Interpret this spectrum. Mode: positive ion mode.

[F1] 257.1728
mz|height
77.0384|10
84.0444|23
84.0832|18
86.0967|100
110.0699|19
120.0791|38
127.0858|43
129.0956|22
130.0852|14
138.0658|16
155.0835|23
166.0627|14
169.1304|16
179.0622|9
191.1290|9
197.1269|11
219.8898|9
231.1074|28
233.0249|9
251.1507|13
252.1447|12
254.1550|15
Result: Small ions: 86.0967 C5H12N+. tR 1.2 min.

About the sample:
Organism listed for the study: Homo sapiens
MS platform: maXis
Method: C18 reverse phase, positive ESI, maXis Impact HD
Medium: tryptic soy broth
Strain: Escherichia coli MS 69-1
Setting: aerobic
Material: culture supernatant
Extract: SPE, 100% methanol elution
Title: HMP cultures full set
Keywords: bacteria, cultures, gut
